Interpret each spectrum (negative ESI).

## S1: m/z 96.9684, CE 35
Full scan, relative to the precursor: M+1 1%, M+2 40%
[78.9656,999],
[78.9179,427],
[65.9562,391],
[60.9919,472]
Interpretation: Likely inorganic or metal-containing ion. Confidence 0.65. RT = 680 s

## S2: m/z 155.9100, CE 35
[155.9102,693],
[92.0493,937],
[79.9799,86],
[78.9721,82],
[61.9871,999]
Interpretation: Likely inorganic or metal-containing ion. Confidence 0.80. The spectrum may be mixed. RT = 681 s

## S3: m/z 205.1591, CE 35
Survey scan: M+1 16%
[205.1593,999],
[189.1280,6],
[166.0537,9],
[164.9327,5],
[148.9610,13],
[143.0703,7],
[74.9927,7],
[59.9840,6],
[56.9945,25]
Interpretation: Ion formula probably C14H21O-. A better scan would help confirm this. RT = 684 s

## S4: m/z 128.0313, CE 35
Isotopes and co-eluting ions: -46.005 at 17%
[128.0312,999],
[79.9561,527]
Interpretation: Likely inorganic or metal-containing ion. Confidence 0.80. RT = 685 s

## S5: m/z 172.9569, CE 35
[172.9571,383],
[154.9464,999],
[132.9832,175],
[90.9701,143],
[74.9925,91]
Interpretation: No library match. Candidate ion formulas, none certain: C7H3Cl2O-, score 0.35. Precursor loses H2O to 154.9464. The spectrum may be mixed. RT = 685 s

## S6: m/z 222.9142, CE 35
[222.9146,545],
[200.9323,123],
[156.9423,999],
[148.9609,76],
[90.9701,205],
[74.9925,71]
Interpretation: Likely inorganic or metal-containing ion. Confidence 0.80. RT = 686 s

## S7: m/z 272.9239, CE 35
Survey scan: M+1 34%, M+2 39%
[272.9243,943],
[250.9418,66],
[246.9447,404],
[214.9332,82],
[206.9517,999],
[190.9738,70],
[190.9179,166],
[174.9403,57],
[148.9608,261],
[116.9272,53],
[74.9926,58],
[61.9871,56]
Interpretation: Likely inorganic or metal-containing ion. Confidence 0.80. RT = 687 s

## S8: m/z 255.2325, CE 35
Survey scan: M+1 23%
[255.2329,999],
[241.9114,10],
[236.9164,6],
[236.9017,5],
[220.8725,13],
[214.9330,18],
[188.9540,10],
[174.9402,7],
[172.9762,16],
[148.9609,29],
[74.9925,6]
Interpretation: Ion C16H31O2-, likely [M-H]- of C16H32O2; structure open. RT = 692 s

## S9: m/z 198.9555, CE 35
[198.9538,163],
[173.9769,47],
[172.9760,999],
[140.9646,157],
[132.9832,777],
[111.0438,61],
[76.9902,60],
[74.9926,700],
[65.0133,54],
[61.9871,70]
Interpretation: Likely inorganic or metal-containing ion. Confidence 0.80. The spectrum may be mixed. RT = 693 s

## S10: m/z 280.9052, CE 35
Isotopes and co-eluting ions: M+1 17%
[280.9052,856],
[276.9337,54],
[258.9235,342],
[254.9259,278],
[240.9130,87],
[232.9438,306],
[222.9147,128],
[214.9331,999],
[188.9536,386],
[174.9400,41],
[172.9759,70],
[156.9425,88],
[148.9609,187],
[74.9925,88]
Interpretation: Likely inorganic or metal-containing ion. Confidence 0.80. RT = 694 s

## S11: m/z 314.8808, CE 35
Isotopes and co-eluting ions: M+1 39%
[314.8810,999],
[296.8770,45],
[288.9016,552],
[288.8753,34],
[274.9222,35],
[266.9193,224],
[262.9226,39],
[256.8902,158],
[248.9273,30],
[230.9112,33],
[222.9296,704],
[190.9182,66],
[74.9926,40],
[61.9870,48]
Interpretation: Likely inorganic or metal-containing ion. A better scan would help confirm this. Confidence 0.78. RT = 695 s

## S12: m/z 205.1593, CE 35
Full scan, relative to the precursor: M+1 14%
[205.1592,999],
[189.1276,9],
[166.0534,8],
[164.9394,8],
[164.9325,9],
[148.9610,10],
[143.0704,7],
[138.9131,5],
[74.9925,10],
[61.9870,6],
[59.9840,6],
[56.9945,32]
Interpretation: Ion formula probably C14H21O-. A better scan would help confirm this. RT = 695 s

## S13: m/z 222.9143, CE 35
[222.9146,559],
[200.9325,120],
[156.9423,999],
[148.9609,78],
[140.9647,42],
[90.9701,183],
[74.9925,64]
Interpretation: Likely inorganic or metal-containing ion. Confidence 0.80. RT = 698 s

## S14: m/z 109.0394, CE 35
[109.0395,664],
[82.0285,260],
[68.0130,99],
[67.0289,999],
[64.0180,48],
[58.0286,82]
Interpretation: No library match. No confident formula. Precursor loses HCN to 82.0285, C2H2O to 67.0289. RT = 700 s

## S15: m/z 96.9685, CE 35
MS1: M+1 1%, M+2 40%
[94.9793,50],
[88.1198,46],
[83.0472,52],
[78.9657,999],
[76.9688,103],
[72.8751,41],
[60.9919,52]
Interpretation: Likely inorganic or metal-containing ion. Confidence 0.80. RT = 705 s

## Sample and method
MS platform: Q Exactive
This injection: method: HILIC negative mode DDA; run type: blank
Data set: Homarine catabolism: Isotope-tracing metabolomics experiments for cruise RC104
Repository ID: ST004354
